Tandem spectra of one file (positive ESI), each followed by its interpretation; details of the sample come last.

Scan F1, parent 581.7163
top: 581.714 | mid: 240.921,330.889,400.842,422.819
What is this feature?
Reads as inorganic or metal-containing ion. Retention 534 s.

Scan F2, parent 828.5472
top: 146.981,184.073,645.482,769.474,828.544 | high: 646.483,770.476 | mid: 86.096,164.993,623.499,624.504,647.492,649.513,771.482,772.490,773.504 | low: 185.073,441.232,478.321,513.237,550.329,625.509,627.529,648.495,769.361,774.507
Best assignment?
Neutral losses: C3H9N to 769.474. Retention 537 s.

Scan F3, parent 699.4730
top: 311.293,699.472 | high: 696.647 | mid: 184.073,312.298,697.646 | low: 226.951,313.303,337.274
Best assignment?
Best ion formula, uncertain: C37H68N2O8P+. A better scan would help confirm this. Retention 541 s.

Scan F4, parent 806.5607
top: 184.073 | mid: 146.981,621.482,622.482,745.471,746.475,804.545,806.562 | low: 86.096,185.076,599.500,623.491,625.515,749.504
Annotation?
Best ion formula, uncertain: C46H79NO8P+. What was isolated is the M+2 isotope of that ion. Retention 544 s.

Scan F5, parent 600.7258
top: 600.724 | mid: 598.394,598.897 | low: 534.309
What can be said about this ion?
Reads as inorganic or metal-containing ion. A better scan would help confirm this. Retention 546 s.

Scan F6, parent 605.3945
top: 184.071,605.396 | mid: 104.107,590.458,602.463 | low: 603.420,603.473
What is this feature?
Best ion formula, uncertain: C30H58N2O8P+. A better scan would help confirm this. Retention 561 s.

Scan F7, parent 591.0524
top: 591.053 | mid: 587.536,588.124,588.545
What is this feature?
Reads as inorganic or metal-containing ion. Retention 562 s.

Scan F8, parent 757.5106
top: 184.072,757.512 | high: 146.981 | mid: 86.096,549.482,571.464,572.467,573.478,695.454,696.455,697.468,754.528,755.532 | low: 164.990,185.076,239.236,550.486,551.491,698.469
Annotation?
Best ion formula, uncertain: C40H74N2O9P+. A better scan would help confirm this. Retention 563 s.

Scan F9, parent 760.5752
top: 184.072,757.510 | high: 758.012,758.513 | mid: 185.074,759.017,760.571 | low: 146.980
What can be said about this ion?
Best ion formula, uncertain: C42H81NO8P+. What was isolated is the M+2 isotope of that ion. Retention 564 s.

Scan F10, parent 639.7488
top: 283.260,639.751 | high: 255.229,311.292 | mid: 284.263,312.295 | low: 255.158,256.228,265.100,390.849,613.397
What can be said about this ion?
Reads as inorganic or metal-containing ion. A better scan would help confirm this. Retention 572 s.

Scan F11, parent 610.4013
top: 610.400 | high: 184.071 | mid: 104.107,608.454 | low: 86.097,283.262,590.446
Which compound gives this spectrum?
Best ion formula, uncertain: C35H58NNaO4P+. A better scan would help confirm this. Retention 575 s.

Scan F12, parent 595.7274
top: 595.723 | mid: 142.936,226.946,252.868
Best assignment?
Reads as inorganic or metal-containing ion. A better scan would help confirm this. Retention 579 s.

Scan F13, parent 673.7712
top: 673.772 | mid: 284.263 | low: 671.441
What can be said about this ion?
Reads as inorganic or metal-containing ion. A better scan would help confirm this. Retention 580 s.

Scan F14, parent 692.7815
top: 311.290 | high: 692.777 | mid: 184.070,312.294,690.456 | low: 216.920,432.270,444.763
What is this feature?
Reads as inorganic or metal-containing ion. A better scan would help confirm this. Retention 588 s.

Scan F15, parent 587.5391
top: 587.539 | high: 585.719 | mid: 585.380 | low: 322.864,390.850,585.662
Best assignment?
Reads as inorganic or metal-containing ion. Retention 596 s.

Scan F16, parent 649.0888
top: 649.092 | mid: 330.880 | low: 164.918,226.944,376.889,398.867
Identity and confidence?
Reads as inorganic or metal-containing ion. Retention 598 s.

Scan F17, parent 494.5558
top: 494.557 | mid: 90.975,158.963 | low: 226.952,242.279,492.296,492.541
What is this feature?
Reads as inorganic or metal-containing ion. Retention 600 s.

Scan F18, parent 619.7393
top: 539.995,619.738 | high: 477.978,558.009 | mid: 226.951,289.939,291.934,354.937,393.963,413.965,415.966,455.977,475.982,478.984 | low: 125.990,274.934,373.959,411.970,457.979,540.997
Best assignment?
Reads as inorganic or metal-containing ion. A better scan would help confirm this. Retention 605 s.

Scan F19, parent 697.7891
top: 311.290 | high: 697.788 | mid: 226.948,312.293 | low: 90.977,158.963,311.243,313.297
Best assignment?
Reads as inorganic or metal-containing ion. A better scan would help confirm this. Retention 606 s.

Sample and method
Species: Mus musculus
Instrument: impact
Preparation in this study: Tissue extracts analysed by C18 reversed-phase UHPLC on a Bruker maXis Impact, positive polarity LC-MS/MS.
Material: cervix
Method: C18 RP-UHPLC positive maXis Impact
Treatment: GBS colonization
